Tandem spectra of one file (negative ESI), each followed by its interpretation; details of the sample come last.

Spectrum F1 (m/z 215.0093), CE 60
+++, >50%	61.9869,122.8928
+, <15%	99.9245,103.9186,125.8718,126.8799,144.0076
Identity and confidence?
Reads as inorganic or metal-containing ion. Estimated probability 0.80. It comes off at 0.1 min.

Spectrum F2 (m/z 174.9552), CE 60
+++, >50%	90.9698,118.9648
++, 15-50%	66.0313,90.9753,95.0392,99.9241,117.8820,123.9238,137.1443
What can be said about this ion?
Reads as inorganic or metal-containing ion. Estimated probability 0.80. It comes off at 0.1 min.

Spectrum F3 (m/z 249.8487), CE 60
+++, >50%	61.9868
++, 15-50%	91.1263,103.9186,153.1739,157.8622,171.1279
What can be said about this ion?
Reads as inorganic or metal-containing ion. Estimated probability 0.80. It comes off at 0.1 min.

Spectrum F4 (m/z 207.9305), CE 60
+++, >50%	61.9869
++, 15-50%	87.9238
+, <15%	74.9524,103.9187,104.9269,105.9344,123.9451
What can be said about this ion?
Reads as inorganic or metal-containing ion. Estimated probability 0.80. It comes off at 0.1 min.

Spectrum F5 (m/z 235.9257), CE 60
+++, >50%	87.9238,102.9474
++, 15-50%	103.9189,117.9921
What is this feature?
Reads as inorganic or metal-containing ion. Estimated probability 0.65. It comes off at 0.1 min.

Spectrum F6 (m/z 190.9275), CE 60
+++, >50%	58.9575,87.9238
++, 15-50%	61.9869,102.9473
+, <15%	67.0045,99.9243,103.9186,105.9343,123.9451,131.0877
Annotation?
Reads as inorganic or metal-containing ion. Estimated probability 0.80. It comes off at 0.2 min.

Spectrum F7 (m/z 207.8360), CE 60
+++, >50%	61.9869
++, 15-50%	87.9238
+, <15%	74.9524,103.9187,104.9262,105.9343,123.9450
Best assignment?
Reads as inorganic or metal-containing ion. Estimated probability 0.80. The spectrum may be mixed. It comes off at 0.2 min.

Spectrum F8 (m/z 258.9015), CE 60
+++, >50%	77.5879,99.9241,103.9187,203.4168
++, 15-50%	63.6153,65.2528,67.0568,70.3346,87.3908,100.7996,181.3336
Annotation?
Reads as inorganic or metal-containing ion. This scan alone may not settle the call. Estimated probability 0.78. It comes off at 0.2 min.

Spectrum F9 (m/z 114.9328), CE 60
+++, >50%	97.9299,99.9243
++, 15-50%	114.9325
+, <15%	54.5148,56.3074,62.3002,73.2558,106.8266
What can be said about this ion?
Reads as inorganic or metal-containing ion. This scan alone may not settle the call. Estimated probability 0.78. It comes off at 0.2 min.

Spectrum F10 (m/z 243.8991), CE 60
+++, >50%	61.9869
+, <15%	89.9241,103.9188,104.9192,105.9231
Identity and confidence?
Reads as inorganic or metal-containing ion. This scan alone may not settle the call. Estimated probability 0.78. It comes off at 0.3 min.

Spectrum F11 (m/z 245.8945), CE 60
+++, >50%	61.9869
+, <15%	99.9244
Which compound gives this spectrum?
Reads as inorganic or metal-containing ion. Estimated probability 0.65. It comes off at 0.3 min.

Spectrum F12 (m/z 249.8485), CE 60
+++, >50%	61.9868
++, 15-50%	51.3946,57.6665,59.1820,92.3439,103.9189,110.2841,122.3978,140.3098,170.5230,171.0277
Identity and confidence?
Reads as inorganic or metal-containing ion. This scan alone may not settle the call. Estimated probability 0.78. It comes off at 0.3 min.

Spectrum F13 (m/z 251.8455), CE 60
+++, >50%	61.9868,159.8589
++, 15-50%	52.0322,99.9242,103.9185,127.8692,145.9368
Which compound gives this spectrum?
Reads as inorganic or metal-containing ion. Estimated probability 0.80. It comes off at 0.4 min.

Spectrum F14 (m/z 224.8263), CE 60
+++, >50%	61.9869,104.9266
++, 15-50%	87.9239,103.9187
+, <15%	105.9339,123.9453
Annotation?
Reads as inorganic or metal-containing ion. Estimated probability 0.80. It comes off at 0.4 min.

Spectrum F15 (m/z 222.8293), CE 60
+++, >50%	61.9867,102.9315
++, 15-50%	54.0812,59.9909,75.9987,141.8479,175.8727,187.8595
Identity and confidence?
Reads as inorganic or metal-containing ion. Estimated probability 0.65. It comes off at 0.4 min.

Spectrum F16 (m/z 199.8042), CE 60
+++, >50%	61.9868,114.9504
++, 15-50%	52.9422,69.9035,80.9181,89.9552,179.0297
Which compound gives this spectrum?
Reads as inorganic or metal-containing ion. Estimated probability 0.65. It comes off at 0.4 min.

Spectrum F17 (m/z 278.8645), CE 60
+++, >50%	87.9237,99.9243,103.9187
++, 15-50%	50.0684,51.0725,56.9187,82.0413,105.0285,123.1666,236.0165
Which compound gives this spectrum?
Reads as inorganic or metal-containing ion. This scan alone may not settle the call. Estimated probability 0.78. It comes off at 0.4 min.

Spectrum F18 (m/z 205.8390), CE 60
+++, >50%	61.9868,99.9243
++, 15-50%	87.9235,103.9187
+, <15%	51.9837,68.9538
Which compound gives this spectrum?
Reads as inorganic or metal-containing ion. This scan alone may not settle the call. Estimated probability 0.78. It comes off at 0.4 min.

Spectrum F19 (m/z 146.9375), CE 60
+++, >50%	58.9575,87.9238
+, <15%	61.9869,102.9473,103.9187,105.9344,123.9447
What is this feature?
Reads as inorganic or metal-containing ion. Estimated probability 0.80. It comes off at 0.4 min.

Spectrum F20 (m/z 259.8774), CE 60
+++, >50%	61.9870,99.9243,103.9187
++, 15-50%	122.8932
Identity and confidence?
Reads as inorganic or metal-containing ion. Estimated probability 0.80. It comes off at 0.5 min.

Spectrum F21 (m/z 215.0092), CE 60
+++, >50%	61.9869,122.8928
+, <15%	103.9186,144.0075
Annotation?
Reads as inorganic or metal-containing ion. Estimated probability 0.80. It comes off at 0.5 min.

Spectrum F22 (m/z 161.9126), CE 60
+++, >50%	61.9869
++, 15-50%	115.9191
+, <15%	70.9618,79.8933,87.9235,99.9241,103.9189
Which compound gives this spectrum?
Reads as inorganic or metal-containing ion. This scan alone may not settle the call. Estimated probability 0.78. The spectrum may be mixed. It comes off at 0.5 min.

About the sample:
Organism or sample type: Rattus norvegicus
Mass spectrometer: Thermo Q Exactive Orbitrap
Dose: 100 mg/kg body weight
Time: 2 weeks
Health: CCl4-induced liver fibrosis
Material: feces
Sample: chromatography: Reversed phase; ACQUITY UPLC HSS T3 (100 x 2.1mm, 1.8um); treatment: 40% CCl4 + corn oil(Two times each week)
Title: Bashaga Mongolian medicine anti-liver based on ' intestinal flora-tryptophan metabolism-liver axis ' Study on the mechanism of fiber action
